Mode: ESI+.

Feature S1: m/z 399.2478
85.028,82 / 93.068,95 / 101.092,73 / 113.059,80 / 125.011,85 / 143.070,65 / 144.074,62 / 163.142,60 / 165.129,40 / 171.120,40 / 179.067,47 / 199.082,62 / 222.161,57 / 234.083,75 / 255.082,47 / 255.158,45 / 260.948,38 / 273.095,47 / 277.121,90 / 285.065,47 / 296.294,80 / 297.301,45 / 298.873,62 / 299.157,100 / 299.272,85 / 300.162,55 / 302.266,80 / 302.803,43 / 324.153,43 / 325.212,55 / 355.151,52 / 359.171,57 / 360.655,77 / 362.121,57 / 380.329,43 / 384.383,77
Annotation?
Tentative composition C18H40O7P+. A better scan would help confirm this. RT = 6.1 min

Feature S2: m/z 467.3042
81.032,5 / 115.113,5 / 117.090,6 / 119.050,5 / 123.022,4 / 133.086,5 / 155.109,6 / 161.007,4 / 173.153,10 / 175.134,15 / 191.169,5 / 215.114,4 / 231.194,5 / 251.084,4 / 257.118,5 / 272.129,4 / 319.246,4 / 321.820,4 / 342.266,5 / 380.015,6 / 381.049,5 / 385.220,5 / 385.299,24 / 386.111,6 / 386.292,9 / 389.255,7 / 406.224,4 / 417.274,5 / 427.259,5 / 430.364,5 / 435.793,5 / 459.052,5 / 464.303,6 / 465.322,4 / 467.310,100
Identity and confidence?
Mass differences fit C6H6 to 389.255. By mass alone: 115.113 C7H15O+. RT = 6.3 min

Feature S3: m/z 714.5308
89.064,5 / 99.081,8 C6H11O+ / 101.094,5 / 115.072,11 / 117.090,9 C6H13O2+ / 136.120,4 / 154.061,6 / 157.121,31 C9H17O2+ / 171.104,4 / 175.134,9 C9H19O3+ / 177.158,5 / 199.144,4 / 201.113,5 C10H17O4+ / 208.049,6 / 215.165,11 C12H23O3+ / 233.069,5 / 233.177,7 / 273.203,7 / 273.207,8 C15H29O4+ / 331.241,5 C25H31+ / 363.167,5 C16H27O9+ / 447.287,4 / 455.763,5 / 520.961,4 / 525.704,4 / 608.121,4 / 640.350,4 / 673.680,4 / 677.439,4 / 697.509,8 C36H73O12+ loss of NH3 / 698.542,4 / 698.735,4 / 711.469,7 / 712.433,6 / 712.941,5 / 714.535,100 C36H76NO12+ (precursor)
Which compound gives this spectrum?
Tentative composition C36H76NO12+. This ion alone may not settle the call. RT = 6.5 min

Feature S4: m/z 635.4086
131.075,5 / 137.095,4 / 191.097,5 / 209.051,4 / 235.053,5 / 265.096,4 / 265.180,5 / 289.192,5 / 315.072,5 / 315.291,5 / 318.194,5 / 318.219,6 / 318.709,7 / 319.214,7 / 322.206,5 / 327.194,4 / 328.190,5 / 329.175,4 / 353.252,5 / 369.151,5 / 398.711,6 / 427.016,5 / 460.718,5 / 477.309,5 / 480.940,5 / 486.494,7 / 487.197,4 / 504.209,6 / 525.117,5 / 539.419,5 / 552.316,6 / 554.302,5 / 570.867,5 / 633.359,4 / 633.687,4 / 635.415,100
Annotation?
Tentative composition C31H64KO10+. This ion alone may not settle the call. RT = 6.6 min

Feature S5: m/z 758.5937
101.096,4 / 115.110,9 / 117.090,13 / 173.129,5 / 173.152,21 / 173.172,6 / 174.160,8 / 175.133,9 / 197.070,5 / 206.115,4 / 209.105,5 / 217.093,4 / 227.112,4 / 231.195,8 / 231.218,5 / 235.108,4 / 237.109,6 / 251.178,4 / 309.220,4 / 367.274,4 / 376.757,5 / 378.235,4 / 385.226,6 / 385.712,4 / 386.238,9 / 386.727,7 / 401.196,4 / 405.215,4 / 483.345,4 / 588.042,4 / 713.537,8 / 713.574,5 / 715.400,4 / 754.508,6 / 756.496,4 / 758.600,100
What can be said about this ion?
Mass differences fit CH3NO to 713.574, C2H7N to 713.537. By mass alone: 174.160 C8H20N3O+. RT = 7.1 min

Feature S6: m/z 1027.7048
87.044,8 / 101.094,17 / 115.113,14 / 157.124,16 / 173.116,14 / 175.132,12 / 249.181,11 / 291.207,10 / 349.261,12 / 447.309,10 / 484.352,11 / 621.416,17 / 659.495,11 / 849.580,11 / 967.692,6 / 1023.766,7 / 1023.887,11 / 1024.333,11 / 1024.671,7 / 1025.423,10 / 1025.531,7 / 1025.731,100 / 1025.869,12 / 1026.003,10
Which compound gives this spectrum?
By mass alone: 157.124 C9H17O2+, 87.044 C4H7O2+. RT = 8.9 min

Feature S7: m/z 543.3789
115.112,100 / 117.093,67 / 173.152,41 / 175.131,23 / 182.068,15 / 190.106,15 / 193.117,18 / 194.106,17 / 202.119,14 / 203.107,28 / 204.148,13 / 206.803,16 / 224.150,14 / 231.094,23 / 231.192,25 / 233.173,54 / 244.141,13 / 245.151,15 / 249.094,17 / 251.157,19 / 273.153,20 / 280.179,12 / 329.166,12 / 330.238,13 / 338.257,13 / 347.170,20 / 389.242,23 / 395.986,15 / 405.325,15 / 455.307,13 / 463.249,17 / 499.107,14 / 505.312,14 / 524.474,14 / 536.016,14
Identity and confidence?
Candidate ion formulas, none certain: C32H51N2O5+ (score 0.09, explains 83%). By mass alone: 117.093 C6H13O2+. RT = 10.0 min

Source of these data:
Organism or sample type: Homo sapiens
Instrument: maXis
Preparation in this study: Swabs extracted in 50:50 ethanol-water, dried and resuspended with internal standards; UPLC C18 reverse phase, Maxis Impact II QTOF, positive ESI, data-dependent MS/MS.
Material: skin swab, armpit
Method: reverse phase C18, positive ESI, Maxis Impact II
Time: Week 4
Clinical group: healthy
Project: Lululemon clothes study
Keywords: clothes, beauty
Repository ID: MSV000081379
